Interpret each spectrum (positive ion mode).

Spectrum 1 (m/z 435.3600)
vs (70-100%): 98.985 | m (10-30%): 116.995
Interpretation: Tentatively Tris(2-ethylhexyl)phosphate, CCCCC(CC)COP(=O)(OCC(CC)CCCC)OCC(CC)CCCC (C24H51O4P, [M+H]+). Class: Organic phosphoric acids and derivatives. A better scan would help confirm this. Elutes at 9.6 min.
Peaks: 98.985 H4O4P+
Possible structures for C24H51O4P [M+H]+ (probability): Tris(2-ethylhexyl)phosphate, CCCCC(CC)COP(=O)(OCC(CC)CCCC)OCC(CC)CCCC: 0.52; trioctyl phosphate, CCCCCCCCOP(=O)(OCCCCCCCC)OCCCCCCCC: 0.12; tris(6-methylheptan-2-yl) phosphate, CC(C)CCCC(C)OP(=O)(OC(C)CCCC(C)C)OC(C)CCCC(C)C: 0.05; trioctan-4-yl phosphate, CCCCC(CCC)OP(=O)(OC(CCC)CCCC)OC(CCC)CCCC: 0.04; tris(5-methylheptyl) phosphate, CCC(C)CCCCOP(=O)(OCCCCC(C)CC)OCCCCC(C)CC: 0.04; none of these: 0.23

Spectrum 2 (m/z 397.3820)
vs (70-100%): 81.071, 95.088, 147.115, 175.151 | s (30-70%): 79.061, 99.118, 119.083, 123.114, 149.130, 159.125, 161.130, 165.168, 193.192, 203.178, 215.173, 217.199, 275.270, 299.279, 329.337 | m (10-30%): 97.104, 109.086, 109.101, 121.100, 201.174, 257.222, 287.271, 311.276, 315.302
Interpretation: By mass alone: 109.101 C8H13+. No formula scored well. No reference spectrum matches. Elutes at 9.8 min.

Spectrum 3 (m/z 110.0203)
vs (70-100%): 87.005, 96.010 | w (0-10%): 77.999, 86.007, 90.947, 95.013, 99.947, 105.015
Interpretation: Reads as magnesium adduct ion (MgC2H4N3O+). A better scan would help confirm this. Elutes at 10.5 min.

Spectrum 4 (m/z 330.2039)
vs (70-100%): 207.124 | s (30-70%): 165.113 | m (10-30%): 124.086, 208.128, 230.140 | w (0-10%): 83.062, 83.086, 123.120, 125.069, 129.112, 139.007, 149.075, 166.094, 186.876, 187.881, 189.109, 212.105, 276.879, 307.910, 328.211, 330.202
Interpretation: By mass alone: 165.113 C8H13N4+, 83.086 C6H11+. No formula scored well. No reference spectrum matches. Elutes at 10.2 min.

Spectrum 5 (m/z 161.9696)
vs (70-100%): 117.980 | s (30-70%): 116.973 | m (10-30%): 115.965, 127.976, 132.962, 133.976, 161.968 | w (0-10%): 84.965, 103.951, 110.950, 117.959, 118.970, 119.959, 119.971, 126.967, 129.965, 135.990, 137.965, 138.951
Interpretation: Reads as inorganic or metal-containing ion. Elutes at 10.2 min.

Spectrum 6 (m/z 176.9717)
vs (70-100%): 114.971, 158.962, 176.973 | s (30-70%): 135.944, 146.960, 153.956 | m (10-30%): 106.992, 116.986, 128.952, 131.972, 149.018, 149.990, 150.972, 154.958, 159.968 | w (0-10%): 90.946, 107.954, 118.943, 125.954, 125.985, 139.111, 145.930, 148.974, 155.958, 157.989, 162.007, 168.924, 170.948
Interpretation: Reads as inorganic or metal-containing ion. Elutes at 10.4 min.

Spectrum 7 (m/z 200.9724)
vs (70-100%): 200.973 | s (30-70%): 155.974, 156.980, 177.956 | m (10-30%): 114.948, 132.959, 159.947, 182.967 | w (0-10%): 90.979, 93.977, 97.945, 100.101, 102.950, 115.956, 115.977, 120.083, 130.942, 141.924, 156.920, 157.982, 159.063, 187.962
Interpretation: Reads as inorganic or metal-containing ion. Elutes at 10.1 min.

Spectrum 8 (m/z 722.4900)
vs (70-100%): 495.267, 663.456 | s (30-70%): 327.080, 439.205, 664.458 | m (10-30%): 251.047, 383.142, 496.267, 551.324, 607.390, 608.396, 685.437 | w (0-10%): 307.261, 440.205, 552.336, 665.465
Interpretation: Ion formula probably C44H69NO5P+. Elutes at 9.5 min.
Peaks: 251.047 C12H12O4P+; 495.267 C30H40O4P+; 607.390 C38H56O4P+ (loss of C6H13NO); 663.456 C42H64O4P+ (loss of C2H5NO)

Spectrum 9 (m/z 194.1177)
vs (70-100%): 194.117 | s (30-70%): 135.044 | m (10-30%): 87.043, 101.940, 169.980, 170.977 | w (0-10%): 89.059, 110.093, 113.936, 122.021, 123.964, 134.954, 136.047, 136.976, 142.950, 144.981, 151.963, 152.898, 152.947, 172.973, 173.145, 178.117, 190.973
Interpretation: Ion formula probably C11H16NO2+. Elutes at 10.2 min.

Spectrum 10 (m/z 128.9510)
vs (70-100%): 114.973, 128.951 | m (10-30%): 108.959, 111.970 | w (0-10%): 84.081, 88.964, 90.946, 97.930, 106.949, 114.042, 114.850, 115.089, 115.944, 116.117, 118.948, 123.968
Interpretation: Reads as inorganic or metal-containing ion. Elutes at 10.5 min.

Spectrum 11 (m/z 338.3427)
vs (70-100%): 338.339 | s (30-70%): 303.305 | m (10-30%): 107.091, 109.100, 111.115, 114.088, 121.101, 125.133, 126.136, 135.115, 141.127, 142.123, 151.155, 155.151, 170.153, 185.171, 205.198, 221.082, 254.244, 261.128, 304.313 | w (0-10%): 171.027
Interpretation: Mass differences fit H2O + NH3 to 303.305. By mass alone: 141.127 C9H17O+, 121.101 C9H13+. No formula scored well. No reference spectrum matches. Elutes at 10.0 min.

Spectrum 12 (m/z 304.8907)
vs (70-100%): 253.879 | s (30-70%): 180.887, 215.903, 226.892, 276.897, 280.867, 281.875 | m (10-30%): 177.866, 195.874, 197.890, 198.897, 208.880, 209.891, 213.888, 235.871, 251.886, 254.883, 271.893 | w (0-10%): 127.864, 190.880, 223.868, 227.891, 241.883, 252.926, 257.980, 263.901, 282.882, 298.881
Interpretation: Reads as inorganic or metal-containing ion. Elutes at 10.5 min.

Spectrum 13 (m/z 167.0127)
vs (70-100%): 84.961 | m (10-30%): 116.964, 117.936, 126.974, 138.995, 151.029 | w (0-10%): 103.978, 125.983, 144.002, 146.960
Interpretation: Reads as inorganic or metal-containing ion. Elutes at 10.8 min.

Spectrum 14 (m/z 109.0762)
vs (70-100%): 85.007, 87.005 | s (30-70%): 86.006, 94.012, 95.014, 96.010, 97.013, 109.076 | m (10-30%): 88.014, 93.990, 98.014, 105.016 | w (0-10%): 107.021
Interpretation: Ion formula C6H9N2+; adduct and structure open. A better scan would help confirm this. Some main peaks are unassigned, so the spectrum may be mixed. Elutes at 10.1 min.

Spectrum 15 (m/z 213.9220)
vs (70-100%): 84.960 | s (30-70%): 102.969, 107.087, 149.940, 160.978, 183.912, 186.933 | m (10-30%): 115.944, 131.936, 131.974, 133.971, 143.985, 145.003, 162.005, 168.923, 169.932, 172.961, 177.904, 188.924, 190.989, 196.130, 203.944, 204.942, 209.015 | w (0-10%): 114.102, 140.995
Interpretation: Reads as inorganic or metal-containing ion. Elutes at 10.7 min.

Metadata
Organism: Homo sapiens
Acquired on: maXis
Extract: 90% ethanol
Method: RP C18 LC-MS/MS positive, maXis qTOF
Material: feces (swab extract)
Project: AMG 500 antibiotics 09222016
